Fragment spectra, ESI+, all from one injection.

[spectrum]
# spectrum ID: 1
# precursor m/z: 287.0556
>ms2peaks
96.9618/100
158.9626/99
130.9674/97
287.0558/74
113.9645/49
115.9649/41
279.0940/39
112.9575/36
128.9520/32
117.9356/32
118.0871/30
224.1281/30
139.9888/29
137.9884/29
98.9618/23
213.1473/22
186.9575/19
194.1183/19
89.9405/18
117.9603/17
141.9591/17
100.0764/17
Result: Likely inorganic or metal-containing ion. Confidence 0.80.

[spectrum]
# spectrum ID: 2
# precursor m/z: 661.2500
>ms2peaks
559.2227/100 <C29H35O11+>
619.2358/83
620.2490/50 <C31H40O13+•>
560.2180/44
472.1778/41 <C25H28O9+•>
457.1561/37 <C17H29O14+>
473.1828/34 <C25H29O9+>
661.2482/31 <C33H41O14+ precursor>
444.1901/27
561.2234/27 <C25H37O14+>
532.2286/21
531.2259/19 <C28H35O10+>
590.2380/17 <C30H38O12+•>
471.1607/17
621.2376/14
474.1777/14 <C21H30O12+•>
587.2021/13
515.1945/13 <C27H31O10+>
417.1771/12 <C19H29O10+>
499.1788/11 <C30H27O7+>
468.1862/10 <C19H32O13+•>
429.1534/10
Result: Ion formula probably C33H41O14+. Confidence 0.58.

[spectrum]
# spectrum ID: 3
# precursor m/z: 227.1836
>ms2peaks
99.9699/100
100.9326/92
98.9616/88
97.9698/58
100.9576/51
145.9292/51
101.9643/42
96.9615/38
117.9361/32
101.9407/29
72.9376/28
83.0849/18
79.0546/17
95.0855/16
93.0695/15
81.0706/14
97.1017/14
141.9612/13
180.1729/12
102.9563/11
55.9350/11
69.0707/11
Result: Ion formula C13H24NO2+; adduct and structure open. What was isolated is the M+1 isotope of that ion.

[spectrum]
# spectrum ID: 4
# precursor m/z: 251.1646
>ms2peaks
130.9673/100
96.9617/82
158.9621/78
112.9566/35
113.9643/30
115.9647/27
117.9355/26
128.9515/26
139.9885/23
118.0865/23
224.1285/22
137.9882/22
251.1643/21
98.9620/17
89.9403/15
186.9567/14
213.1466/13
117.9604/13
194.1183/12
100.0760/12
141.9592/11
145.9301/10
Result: Ion formula C15H23O3+; adduct and structure open. This scan alone may not settle the call. Some main peaks are unassigned, so the spectrum may be mixed.

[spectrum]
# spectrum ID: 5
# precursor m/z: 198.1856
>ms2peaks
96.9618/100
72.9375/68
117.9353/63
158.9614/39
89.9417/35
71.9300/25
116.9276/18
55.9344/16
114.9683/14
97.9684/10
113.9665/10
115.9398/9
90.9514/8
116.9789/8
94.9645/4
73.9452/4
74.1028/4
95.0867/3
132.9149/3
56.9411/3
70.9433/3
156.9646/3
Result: Ion formula probably C12H24NO+. Some main peaks are unassigned, so the spectrum may be mixed.

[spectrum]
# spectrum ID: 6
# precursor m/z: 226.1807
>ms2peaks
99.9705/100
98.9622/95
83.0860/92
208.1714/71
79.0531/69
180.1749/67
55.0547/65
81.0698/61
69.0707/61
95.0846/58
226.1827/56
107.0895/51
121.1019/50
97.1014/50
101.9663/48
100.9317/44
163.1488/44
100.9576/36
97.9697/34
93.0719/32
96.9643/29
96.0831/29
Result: Ion formula C13H24NO2+; adduct and structure open.

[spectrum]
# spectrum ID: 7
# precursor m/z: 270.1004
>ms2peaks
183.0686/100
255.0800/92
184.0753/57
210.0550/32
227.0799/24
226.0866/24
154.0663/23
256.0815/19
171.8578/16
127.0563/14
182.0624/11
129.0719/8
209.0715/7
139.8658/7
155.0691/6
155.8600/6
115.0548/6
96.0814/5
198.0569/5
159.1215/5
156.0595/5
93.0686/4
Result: Small ions: 115.0548 C9H7+, 96.0814 C6H10N+. Formula: undetermined. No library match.

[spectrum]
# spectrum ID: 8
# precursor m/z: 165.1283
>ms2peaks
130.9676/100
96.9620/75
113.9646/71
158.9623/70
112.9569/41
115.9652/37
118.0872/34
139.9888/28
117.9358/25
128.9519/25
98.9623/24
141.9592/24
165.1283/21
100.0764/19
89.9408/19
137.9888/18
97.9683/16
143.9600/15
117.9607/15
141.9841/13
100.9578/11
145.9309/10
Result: Ion formula probably C11H17O+. This scan alone may not settle the call. Some main peaks are unassigned, so the spectrum may be mixed.

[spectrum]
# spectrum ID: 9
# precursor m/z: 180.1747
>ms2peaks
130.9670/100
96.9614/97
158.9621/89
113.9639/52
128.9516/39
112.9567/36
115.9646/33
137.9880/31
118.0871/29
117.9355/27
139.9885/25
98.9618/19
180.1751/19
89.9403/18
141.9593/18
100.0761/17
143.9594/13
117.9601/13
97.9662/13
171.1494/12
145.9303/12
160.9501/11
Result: Ion formula probably C12H22N+. Some main peaks are unassigned, so the spectrum may be mixed.

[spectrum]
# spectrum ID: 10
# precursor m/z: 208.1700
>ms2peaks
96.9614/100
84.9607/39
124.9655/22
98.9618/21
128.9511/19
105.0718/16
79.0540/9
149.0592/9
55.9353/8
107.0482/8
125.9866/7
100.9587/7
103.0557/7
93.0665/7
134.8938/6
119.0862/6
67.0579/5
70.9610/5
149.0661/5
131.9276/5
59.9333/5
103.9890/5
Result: Ion formula C13H22NO+; adduct and structure open. This ion alone may not settle the call. Some main peaks are unassigned, so the spectrum may be mixed.

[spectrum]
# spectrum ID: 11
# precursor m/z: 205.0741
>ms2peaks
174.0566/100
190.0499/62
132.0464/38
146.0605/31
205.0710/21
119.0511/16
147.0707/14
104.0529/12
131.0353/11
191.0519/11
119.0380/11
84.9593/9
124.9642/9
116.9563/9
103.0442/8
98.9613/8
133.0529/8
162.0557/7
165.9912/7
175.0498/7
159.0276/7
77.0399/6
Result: Small ions: 77.0399 C6H5+. Ranked ion formulas (unconfirmed): C7H14N2O3P+, score 0.08. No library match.

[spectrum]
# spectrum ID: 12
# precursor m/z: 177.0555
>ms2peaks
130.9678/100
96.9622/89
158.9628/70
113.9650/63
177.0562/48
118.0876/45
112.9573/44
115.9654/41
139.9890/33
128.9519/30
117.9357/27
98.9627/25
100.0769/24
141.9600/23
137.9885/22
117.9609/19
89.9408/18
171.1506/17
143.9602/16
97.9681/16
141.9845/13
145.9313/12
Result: Ion formula probably C10H9O3+. The call may need more than this one scan. Some main peaks are unassigned, so the spectrum may be mixed.

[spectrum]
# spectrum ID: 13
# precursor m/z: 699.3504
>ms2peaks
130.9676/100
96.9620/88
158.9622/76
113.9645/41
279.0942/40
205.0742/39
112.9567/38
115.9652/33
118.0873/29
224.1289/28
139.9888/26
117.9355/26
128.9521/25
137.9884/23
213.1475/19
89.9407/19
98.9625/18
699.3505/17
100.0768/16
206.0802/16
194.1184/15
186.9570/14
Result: Small ions: 118.0873 C5H12NO2+, 100.0768 C5H10NO+. Formula: undetermined. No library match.

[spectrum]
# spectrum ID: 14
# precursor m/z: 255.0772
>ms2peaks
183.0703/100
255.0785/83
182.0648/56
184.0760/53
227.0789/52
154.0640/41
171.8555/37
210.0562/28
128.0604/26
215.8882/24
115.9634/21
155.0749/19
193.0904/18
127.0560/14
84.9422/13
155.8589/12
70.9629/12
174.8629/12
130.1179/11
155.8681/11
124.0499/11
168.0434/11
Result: Neutral losses: CH3NO to 210.0562. Small ions: 127.0560 C10H7+. Formula: undetermined. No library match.

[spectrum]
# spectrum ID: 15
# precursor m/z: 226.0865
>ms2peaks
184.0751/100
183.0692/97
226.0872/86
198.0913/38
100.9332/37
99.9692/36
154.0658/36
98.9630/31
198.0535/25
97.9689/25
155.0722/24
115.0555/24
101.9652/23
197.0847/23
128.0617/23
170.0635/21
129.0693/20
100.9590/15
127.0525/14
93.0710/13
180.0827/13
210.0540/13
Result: Neutral losses: CO to 198.0913, CH2O2 to 180.0827. Small ions: 115.0555 C9H7+, 93.0710 C7H9+. Formula: undetermined. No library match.
